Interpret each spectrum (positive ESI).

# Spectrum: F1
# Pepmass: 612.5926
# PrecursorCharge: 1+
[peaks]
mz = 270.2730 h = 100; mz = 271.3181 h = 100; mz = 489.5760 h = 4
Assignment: Tentative composition C38H78NO4+. Some main peaks are unassigned, so the spectrum may be mixed. It comes off at 1004 s.

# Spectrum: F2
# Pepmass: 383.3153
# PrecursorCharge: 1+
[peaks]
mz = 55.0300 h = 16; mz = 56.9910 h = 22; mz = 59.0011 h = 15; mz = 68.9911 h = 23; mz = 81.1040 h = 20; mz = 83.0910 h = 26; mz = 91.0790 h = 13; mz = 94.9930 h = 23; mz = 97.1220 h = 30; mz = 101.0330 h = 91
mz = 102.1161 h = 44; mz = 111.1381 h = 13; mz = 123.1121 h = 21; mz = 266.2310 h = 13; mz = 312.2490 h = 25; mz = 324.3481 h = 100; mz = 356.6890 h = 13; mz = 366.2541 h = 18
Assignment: Ion formula C23H43O4+; adduct and structure open. This scan alone may not settle the call. Some main peaks are unassigned, so the spectrum may be mixed. It comes off at 1004 s.

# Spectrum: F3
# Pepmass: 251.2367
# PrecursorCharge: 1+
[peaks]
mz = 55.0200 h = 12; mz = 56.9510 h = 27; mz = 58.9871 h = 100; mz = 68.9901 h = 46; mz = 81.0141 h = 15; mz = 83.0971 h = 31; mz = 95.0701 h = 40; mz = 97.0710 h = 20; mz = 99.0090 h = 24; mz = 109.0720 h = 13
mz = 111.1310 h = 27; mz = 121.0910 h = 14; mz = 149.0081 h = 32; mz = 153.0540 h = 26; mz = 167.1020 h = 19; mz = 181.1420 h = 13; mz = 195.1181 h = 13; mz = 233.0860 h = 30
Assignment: No annotation. It comes off at 1004 s.

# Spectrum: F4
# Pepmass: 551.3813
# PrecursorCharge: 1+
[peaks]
mz = 86.0741 h = 7; mz = 146.9610 h = 6; mz = 149.0461 h = 5; mz = 166.9631 h = 4; mz = 184.0880 h = 5; mz = 221.0981 h = 12; mz = 222.0540 h = 9; mz = 225.0900 h = 10 ion = C15H13O2+; mz = 226.0260 h = 6 ion = C9H9NO4P+; mz = 239.1030 h = 19 ion = C9H20O5P+
mz = 240.0851 h = 13; mz = 295.1320 h = 5; mz = 296.1211 h = 7; mz = 299.8870 h = 4; mz = 346.3740 h = 4; mz = 368.9741 h = 4; mz = 370.0950 h = 6; mz = 492.3300 h = 100
Assignment: Tentative composition C27H56N2O7P+. Another ion of the same compound would help confirm this. It comes off at 1004 s.

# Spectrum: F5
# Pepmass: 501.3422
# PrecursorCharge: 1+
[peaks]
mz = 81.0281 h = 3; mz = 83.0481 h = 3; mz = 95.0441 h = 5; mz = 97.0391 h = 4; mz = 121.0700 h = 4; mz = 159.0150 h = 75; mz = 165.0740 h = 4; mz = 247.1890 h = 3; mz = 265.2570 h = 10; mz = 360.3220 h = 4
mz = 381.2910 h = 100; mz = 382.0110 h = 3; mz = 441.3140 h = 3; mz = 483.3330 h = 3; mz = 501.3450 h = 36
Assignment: Ion formula C27H49O8+; adduct and structure open. This scan alone may not settle the call. It comes off at 1004 s.

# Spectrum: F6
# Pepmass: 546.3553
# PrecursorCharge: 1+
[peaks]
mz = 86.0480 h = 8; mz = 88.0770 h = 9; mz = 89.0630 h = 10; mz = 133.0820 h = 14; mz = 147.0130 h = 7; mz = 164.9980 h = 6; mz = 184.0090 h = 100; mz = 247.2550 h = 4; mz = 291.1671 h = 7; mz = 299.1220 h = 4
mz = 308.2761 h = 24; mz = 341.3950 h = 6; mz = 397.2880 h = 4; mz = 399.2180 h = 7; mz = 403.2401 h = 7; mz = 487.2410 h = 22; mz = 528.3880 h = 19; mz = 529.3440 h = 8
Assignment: Tentative composition C28H53NO7P+. This scan alone may not settle the call. It comes off at 1005 s.

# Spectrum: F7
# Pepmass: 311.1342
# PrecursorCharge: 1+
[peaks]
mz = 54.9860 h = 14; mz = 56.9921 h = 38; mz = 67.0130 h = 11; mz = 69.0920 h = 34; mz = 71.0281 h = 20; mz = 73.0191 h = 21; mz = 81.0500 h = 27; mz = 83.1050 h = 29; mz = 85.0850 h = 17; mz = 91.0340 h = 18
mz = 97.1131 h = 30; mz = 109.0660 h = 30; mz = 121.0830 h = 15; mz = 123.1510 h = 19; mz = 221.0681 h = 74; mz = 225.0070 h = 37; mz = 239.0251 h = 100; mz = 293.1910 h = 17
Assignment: Reads as siloxane background ion. This scan alone may not settle the call. It comes off at 1005 s.

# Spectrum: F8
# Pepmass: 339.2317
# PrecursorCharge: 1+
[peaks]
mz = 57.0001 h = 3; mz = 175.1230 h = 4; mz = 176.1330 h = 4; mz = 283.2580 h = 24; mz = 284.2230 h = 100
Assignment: Tentative composition C23H31O2+. This scan alone may not settle the call. Some main peaks are unassigned, so the spectrum may be mixed. It comes off at 1005 s.

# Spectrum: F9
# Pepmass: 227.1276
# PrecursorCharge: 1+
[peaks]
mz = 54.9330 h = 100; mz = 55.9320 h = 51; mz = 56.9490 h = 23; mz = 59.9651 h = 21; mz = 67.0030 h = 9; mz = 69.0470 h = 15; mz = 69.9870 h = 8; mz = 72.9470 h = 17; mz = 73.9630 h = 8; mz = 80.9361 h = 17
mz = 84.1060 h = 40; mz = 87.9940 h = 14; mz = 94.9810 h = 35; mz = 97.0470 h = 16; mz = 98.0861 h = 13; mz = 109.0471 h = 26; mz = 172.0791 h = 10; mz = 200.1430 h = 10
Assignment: Ion formula C12H19O4+; adduct and structure open. This scan alone may not settle the call. Some main peaks are unassigned, so the spectrum may be mixed. It comes off at 1005 s.

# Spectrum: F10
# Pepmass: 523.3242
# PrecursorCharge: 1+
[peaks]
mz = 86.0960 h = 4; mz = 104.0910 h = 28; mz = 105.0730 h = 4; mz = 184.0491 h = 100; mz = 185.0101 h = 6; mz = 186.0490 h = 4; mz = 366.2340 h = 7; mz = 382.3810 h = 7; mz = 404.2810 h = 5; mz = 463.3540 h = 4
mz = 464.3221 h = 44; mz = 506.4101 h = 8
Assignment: C27H48NaO8+; most likely C27H48O8 as [M+Na]+. No structure assigned. This scan alone may not settle the call. It comes off at 1005 s.
Candidates for C27H48O8 [M+Na]+, with the chance of each: 2,3-diacetyloxypropyl 12-acetyloxyoctadecanoate, CCCCCCC(CCCCCCCCCCC(=O)OCC(COC(C)=O)OC(C)=O)OC(C)=O: 0.21; 2,3-diacetyloxypropyl 3-acetyloxyoctadecanoate, CCCCCCCCCCCCCCCC(CC(=O)OCC(COC(C)=O)OC(C)=O)OC(C)=O: 0.08; 2,3-diacetyloxypropyl 10-acetyloxyoctadecanoate, CCCCCCCCC(CCCCCCCCC(=O)OCC(COC(C)=O)OC(C)=O)OC(C)=O: 0.04; 2,3-diacetyloxypropyl 9-acetyloxyoctadecanoate, CCCCCCCCCC(CCCCCCCC(=O)OCC(COC(C)=O)OC(C)=O)OC(C)=O: 0.04; CCCCCCCC(CCCCCCCCCC(=O)OCC(COC(C)=O)OC(C)=O)OC(C)=O: 0.04; none of these: 0.59

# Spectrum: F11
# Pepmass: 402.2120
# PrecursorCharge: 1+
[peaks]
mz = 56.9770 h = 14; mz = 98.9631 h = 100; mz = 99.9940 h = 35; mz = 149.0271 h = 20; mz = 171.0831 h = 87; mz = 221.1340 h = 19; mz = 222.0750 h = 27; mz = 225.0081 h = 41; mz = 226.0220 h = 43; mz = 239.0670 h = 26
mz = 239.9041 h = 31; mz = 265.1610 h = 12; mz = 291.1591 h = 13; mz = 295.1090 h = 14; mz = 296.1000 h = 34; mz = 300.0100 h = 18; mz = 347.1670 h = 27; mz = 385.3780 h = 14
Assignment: Reads as siloxane background ion. This scan alone may not settle the call. It comes off at 1005 s.

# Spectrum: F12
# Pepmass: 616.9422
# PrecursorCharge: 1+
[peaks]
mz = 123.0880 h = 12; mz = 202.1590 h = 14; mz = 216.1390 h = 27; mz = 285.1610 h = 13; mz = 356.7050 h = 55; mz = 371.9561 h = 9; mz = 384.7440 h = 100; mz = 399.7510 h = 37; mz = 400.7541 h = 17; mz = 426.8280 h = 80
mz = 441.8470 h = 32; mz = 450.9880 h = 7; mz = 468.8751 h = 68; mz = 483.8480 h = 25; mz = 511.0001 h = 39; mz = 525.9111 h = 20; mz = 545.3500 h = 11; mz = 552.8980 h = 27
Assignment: Reads as inorganic or metal-containing ion. It comes off at 1005 s.

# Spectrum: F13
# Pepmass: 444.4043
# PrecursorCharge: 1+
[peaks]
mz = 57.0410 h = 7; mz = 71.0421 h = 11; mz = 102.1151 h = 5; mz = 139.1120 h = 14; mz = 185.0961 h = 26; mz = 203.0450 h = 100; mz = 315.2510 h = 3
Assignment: Ion formula C26H54NO4+; adduct and structure open. This scan alone may not settle the call. Some main peaks are unassigned, so the spectrum may be mixed. It comes off at 1005 s.

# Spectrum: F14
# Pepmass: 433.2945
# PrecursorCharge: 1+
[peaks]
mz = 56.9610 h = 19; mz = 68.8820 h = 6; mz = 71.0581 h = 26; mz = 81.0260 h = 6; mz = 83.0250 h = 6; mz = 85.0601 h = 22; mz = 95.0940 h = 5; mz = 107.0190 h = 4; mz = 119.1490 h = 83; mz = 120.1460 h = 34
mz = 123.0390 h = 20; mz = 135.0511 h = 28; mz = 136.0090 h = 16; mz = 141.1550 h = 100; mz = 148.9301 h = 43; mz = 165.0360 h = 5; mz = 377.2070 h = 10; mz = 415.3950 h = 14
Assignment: Tentative composition C26H41O5+. Another ion of the same compound would help confirm this. Some main peaks are unassigned, so the spectrum may be mixed. It comes off at 1006 s.

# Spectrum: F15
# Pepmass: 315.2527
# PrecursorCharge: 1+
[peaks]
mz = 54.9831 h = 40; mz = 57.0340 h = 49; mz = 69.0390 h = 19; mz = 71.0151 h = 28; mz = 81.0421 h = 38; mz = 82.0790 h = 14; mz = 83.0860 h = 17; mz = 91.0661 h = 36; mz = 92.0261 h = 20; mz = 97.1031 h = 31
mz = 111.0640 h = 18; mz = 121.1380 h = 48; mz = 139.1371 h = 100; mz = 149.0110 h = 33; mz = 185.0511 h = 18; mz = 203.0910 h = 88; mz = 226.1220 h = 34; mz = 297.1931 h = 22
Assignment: Tentative composition C18H35O4+. This scan alone may not settle the call. Some main peaks are unassigned, so the spectrum may be mixed. It comes off at 1006 s.

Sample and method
Source: Homo sapiens
Acquired on: Orbitrap Eclipse
Material: plasma (NIST SRM 1950 reference material)
Method: MS/MS in quadrupole linear ion trap
Study: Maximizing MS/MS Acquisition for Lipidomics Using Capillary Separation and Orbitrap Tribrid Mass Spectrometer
